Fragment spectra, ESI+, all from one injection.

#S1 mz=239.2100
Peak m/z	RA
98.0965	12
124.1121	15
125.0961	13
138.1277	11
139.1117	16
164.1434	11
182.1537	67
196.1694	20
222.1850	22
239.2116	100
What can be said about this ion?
C14H27N2O+; most likely C14H26N2O as [M+H]+. No structure assigned. Confidence 0.71. It comes off at 2599 s.
Assigned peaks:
- 98.0965: C6H12N+ loss of C8H15NO
- 124.1121: C8H14N+ loss of C6H13NO
- 125.0961: C8H13O+ loss of C6H14N2
- 138.1277: C9H16N+ loss of C5H11NO
- 139.1117: C9H15O+ loss of C5H12N2
- 164.1434: C11H18N+ loss of C3H9NO
- 182.1537: C11H20NO+ loss of C3H7N
- 196.1694: C12H22NO+ loss of C2H5N
- 222.1850: C14H24NO+ loss of NH3
- 239.2116: C14H27N2O+ precursor

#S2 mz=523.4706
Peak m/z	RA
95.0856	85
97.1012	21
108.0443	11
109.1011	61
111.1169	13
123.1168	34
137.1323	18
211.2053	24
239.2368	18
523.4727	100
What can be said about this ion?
Tentative composition C33H63O4+. It comes off at 2605 s.
Assigned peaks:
- 95.0856: C7H11+
- 97.1012: C7H13+
- 109.1011: C8H13+
- 111.1169: C8H15+
- 123.1168: C9H15+
- 137.1323: C10H17+
- 211.2053: C14H27O+
- 239.2368: C16H31O+
- 523.4727: C33H63O4+ precursor

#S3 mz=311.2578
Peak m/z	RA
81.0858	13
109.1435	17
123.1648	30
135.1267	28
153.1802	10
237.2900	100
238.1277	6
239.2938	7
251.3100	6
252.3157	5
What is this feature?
Ion formula C19H35O3+; adduct and structure open. A better scan would help confirm this. Some main peaks are unassigned, so the spectrum may be mixed. It comes off at 2618 s.

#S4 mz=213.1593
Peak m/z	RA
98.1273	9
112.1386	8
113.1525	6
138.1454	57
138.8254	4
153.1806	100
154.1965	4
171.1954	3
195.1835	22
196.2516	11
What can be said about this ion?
Ion formula C11H21N2O2+; adduct and structure open. A better scan would help confirm this. Some main peaks are unassigned, so the spectrum may be mixed. It comes off at 2624 s.

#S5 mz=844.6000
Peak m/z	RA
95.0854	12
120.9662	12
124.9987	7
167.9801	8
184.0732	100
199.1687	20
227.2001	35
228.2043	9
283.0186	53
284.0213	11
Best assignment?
Small ions: 95.0854 C7H11+. It comes off at 2625 s.

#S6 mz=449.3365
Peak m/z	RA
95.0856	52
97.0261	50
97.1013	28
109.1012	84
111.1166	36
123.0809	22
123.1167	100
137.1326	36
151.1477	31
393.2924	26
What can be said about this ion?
Candidate ion formulas, none certain: C26H45N2O4+, score 0.67. If right, neutral C26H44N2O4, [M+H]+. If C26H45N2O4+: main product ions: 151.1477 C11H19+, 137.1326 C10H17+, 123.1167 C9H15+, 123.0809 C8H11O+, 111.1166 C8H15+, 109.1012 C8H13+, 97.1013 C7H13+, 95.0856 C7H11+. It comes off at 2626 s.

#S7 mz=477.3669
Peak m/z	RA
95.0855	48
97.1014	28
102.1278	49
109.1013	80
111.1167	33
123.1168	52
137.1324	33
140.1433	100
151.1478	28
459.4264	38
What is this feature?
Candidate ion formulas, none certain: C28H49N2O4+, score 0.34. Small ions: 151.1478 C11H19+, 140.1433 C9H18N+, 137.1324 C10H17+, 123.1168 C9H15+, 111.1167 C8H15+, 109.1013 C8H13+, 102.1278 C6H16N+, 97.1014 C7H13+, 95.0855 C7H11+. It comes off at 2632 s.

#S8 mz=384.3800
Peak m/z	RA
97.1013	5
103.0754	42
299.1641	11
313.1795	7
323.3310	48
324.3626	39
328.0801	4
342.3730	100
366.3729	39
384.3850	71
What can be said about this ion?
Tentative composition C24H50NO2+. Confidence 0.78. It comes off at 2633 s.
Assigned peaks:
- 97.1013: C7H13+
- 103.0754: C5H11O2+
- 323.3310: C22H43O+ loss of C2H7NO
- 324.3626: C22H46N+ loss of C2H4O2
- 342.3730: C22H48NO+ loss of C2H2O
- 366.3729: C24H48NO+ loss of H2O
- 384.3850: C24H50NO2+ precursor

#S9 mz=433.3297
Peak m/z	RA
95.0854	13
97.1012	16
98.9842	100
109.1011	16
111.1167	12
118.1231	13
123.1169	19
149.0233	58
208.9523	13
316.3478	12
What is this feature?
Tentative composition C27H45O4+. It comes off at 2636 s.

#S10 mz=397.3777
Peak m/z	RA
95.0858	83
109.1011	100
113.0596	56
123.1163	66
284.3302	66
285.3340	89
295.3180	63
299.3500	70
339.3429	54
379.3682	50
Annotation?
Tentative composition C24H49N2O2+. It comes off at 2641 s.

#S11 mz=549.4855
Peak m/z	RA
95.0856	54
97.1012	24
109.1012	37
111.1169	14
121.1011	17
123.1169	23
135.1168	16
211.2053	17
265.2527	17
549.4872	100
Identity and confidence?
C35H65O4+; most likely C35H66O5 as [M+H-H2O]+. No structure assigned. Likely class: Glycerolipids. Confidence 0.90. It comes off at 2644 s.
Assigned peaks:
- 95.0856: C7H11+
- 97.1012: C7H13+
- 109.1012: C8H13+
- 111.1169: C8H15+
- 121.1011: C9H13+
- 123.1169: C9H15+
- 135.1168: C10H15+
- 211.2053: C14H27O+
- 265.2527: C18H33O+
- 549.4872: C35H65O4+ precursor

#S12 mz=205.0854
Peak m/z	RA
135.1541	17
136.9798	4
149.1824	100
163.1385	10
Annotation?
Tentative composition C12H13O3+. A better scan would help confirm this. Some main peaks are unassigned, so the spectrum may be mixed. It comes off at 2650 s.

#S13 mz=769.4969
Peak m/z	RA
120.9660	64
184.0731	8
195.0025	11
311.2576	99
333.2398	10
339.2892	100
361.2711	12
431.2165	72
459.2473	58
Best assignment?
Tentative composition C40H75NaO10P+. Likely class: Glycerophospholipids. Confidence 0.69. It comes off at 2656 s.
Assigned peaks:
- 195.0025: C3H9NaO6P+
- 311.2576: C19H35O3+
- 333.2398: C19H34NaO3+
- 339.2892: C21H39O3+
- 361.2711: C21H38NaO3+
- 431.2165: C19H37NaO7P+
- 459.2473: C21H41NaO7P+

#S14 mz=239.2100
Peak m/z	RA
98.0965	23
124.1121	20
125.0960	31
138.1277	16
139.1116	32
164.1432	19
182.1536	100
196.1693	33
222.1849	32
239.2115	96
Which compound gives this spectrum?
C14H27N2O+; most likely C14H26N2O as [M+H]+. No structure assigned. Confidence 0.71. It comes off at 2658 s.
Assigned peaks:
- 98.0965: C6H12N+ loss of C8H15NO
- 124.1121: C8H14N+ loss of C6H13NO
- 125.0960: C8H13O+ loss of C6H14N2
- 138.1277: C9H16N+ loss of C5H11NO
- 139.1116: C9H15O+ loss of C5H12N2
- 164.1432: C11H18N+ loss of C3H9NO
- 182.1536: C11H20NO+ loss of C3H7N
- 196.1693: C12H22NO+ loss of C2H5N
- 222.1849: C14H24NO+ loss of NH3
- 239.2115: C14H27N2O+ precursor

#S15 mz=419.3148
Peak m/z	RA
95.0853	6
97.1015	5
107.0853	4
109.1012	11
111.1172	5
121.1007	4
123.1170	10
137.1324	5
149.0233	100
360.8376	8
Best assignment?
C26H43O4+; most likely C26H42O4 as [M+H]+. No structure assigned. Confidence 0.85. It comes off at 2659 s.
Possible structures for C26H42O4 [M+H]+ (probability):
- Diisononyl phthalate, CC(C)CCCCCCOC(=O)c1ccccc1C(=O)OCCCCCCC(C)C 30%
- 2-(16-methylheptadecoxycarbonyl)benzoic acid, CC(C)CCCCCCCCCCCCCCCOC(=O)c1ccccc1C(=O)O 5%
- Octyl decyl phthalate, CCCCCCCCCCOC(=O)c1ccccc1C(=O)OCCCCCCCC 3%
- not listed 62%
Assigned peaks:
- 95.0853: C7H11+
- 97.1015: C7H13+
- 109.1012: C8H13+
- 111.1172: C8H15+
- 121.1007: C9H13+
- 123.1170: C9H15+
- 137.1324: C10H17+
- 149.0233: C8H5O3+

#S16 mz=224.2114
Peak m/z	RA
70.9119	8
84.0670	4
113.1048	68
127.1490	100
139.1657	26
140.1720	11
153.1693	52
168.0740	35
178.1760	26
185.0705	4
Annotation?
Ion formula C13H26N3+; adduct and structure open. A better scan would help confirm this. Some main peaks are unassigned, so the spectrum may be mixed. It comes off at 2666 s.

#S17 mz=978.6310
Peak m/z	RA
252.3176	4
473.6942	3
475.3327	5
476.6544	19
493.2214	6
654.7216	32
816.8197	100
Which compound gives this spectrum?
Ion formula C50H92NO17+; adduct and structure open. A better scan would help confirm this. Some main peaks are unassigned, so the spectrum may be mixed. It comes off at 2669 s.

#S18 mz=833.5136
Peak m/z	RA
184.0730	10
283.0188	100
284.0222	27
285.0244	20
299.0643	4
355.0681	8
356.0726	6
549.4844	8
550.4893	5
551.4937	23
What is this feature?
Tentative composition C41H79NaO13P+. Likely class: Glycerophospholipids. Confidence 0.54. It comes off at 2669 s.
Assigned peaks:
- 184.0730: C9H12O4+•
- 283.0188: C6H13NaO9P+
- 549.4844: C33H66NaO4+

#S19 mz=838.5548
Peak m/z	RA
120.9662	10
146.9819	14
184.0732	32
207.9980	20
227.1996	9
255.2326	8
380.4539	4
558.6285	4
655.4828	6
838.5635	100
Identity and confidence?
Tentative composition C46H81NO10P+. A better scan would help confirm this. Confidence 0.68. It comes off at 2672 s.
Assigned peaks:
- 184.0732: C5H15NO4P+
- 227.1996: C14H27O2+
- 255.2326: C16H31O2+
- 655.4828: C41H68O4P+ loss of C5H13NO6
- 838.5635: C46H81NO10P+ precursor

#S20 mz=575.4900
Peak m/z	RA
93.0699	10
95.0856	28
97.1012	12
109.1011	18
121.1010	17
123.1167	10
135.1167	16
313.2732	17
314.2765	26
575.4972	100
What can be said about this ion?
Small ions: 135.1167 C10H15+, 123.1167 C9H15+, 121.1010 C9H13+, 109.1011 C8H13+, 97.1012 C7H13+, 95.0856 C7H11+, 93.0699 C7H9+. It comes off at 2680 s.

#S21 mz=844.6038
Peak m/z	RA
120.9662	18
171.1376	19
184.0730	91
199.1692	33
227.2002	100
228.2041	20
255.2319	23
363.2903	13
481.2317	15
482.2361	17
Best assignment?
A weak lead: PS 40:2, C46H86NO10P, [M+H]+. Confidence 0.57. It comes off at 2689 s.
Assigned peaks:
- 171.1376: C10H19O2+
- 184.0730: C5H15NO4P+
- 199.1692: C12H23O2+
- 227.2002: C14H27O2+
- 255.2319: C16H31O2+
- 363.2903: C23H39O3+

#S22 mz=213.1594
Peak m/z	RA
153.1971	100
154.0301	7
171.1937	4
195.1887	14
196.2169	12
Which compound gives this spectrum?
C11H21N2O2+; most likely C11H20N2O2 as [M+H]+. No structure assigned. Some main peaks are unassigned, so the spectrum may be mixed. It comes off at 2696 s.

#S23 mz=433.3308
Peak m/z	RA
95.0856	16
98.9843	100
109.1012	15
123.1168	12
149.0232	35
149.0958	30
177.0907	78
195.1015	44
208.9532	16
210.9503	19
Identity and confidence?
Tentative composition C27H45O4+. A better scan would help confirm this. Confidence 0.74. It comes off at 2701 s.
Assigned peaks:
- 95.0856: C7H11+
- 109.1012: C8H13+
- 123.1168: C9H15+
- 149.0232: C8H5O3+
- 149.0958: C10H13O+
- 177.0907: C11H13O2+
- 195.1015: C11H15O3+

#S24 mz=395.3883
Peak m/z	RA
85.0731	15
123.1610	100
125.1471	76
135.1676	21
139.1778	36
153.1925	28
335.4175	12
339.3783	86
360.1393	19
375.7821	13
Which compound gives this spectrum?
Ion formula C26H51O2+; adduct and structure open. A better scan would help confirm this. Some main peaks are unassigned, so the spectrum may be mixed. It comes off at 2715 s.

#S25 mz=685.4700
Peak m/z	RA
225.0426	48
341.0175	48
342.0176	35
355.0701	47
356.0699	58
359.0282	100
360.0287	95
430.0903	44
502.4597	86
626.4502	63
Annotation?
Reads as siloxane background ion. Confidence 0.95. It comes off at 2719 s.

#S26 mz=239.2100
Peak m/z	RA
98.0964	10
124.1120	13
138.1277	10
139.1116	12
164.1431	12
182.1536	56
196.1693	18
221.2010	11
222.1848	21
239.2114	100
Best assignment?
C14H27N2O+; most likely C14H26N2O as [M+H]+. No structure assigned. Confidence 0.71. It comes off at 2725 s.
Assigned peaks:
- 98.0964: C6H12N+ loss of C8H15NO
- 124.1120: C8H14N+ loss of C6H13NO
- 138.1277: C9H16N+ loss of C5H11NO
- 139.1116: C9H15O+ loss of C5H12N2
- 164.1431: C11H18N+ loss of C3H9NO
- 182.1536: C11H20NO+ loss of C3H7N
- 196.1693: C12H22NO+ loss of C2H5N
- 221.2010: C14H25N2+ loss of H2O
- 222.1848: C14H24NO+ loss of NH3
- 239.2114: C14H27N2O+ precursor

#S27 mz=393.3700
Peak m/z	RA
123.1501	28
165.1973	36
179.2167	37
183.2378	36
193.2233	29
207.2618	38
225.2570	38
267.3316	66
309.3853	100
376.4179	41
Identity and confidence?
Tentative composition C26H49O2+. A better scan would help confirm this. Some main peaks are unassigned, so the spectrum may be mixed. It comes off at 2749 s.

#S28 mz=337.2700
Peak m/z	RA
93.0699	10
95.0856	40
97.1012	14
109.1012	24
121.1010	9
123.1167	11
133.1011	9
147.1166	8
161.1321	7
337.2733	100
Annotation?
Candidate ion formulas, none certain: C19H38NaO3+, score 0.09. Small ions: 133.1011 C10H13+, 123.1167 C9H15+, 121.1010 C9H13+, 109.1012 C8H13+, 97.1012 C7H13+, 95.0856 C7H11+, 93.0699 C7H9+. It comes off at 2749 s.

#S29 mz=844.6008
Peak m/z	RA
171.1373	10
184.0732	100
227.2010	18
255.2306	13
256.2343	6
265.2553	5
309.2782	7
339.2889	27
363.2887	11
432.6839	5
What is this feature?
Tentative composition C46H87NO10P+. Confidence 0.51. It comes off at 2753 s.
Assigned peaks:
- 171.1373: C10H19O2+
- 184.0732: C5H15NO4P+
- 227.2010: C14H27O2+
- 255.2306: C16H31O2+
- 309.2782: C20H37O2+
- 339.2889: C21H39O3+
- 363.2887: C23H39O3+

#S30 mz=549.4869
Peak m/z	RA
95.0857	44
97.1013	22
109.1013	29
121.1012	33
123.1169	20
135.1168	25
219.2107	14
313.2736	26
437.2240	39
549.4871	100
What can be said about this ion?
Tentative composition C35H65O4+. A better scan would help confirm this. Confidence 0.75. It comes off at 2769 s.
Assigned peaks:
- 95.0857: C7H11+
- 97.1013: C7H13+
- 109.1013: C8H13+
- 121.1012: C9H13+
- 123.1169: C9H15+
- 135.1168: C10H15+
- 219.2107: C16H27+
- 313.2736: C19H37O3+
- 549.4871: C35H65O4+ precursor

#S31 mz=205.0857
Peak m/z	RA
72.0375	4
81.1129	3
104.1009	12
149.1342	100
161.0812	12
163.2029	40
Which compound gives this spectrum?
Tentative composition C12H13O3+. A better scan would help confirm this. Some main peaks are unassigned, so the spectrum may be mixed. It comes off at 2776 s.

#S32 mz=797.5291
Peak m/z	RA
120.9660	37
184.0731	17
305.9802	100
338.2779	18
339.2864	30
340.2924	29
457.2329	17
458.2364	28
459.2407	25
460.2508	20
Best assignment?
Tentative composition C42H79NaO10P+. This ion alone may not settle the call. Some main peaks are unassigned, so the spectrum may be mixed. It comes off at 2787 s.

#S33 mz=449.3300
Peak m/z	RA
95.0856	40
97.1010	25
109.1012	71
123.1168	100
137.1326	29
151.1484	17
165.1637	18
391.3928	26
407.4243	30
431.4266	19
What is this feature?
Small ions: 165.1637 C12H21+, 151.1484 C11H19+, 137.1326 C10H17+, 123.1168 C9H15+, 109.1012 C8H13+, 97.1010 C7H13+, 95.0856 C7H11+. It comes off at 2789 s.

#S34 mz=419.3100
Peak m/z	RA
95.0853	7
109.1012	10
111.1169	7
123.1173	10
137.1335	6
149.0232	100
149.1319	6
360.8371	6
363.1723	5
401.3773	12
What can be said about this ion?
Small ions: 149.1319 C11H17+, 123.1173 C9H15+, 111.1169 C8H15+, 109.1012 C8H13+, 95.0853 C7H11+. It comes off at 2794 s.

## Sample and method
Sample origin: Homo sapiens
Acquired on: LTQ Orbitrap Velos
Material: primary human airway epithelial cells
Method: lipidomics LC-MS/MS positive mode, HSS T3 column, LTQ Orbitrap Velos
Treatment: icMERS-CoV infection
Time: 0 h
Data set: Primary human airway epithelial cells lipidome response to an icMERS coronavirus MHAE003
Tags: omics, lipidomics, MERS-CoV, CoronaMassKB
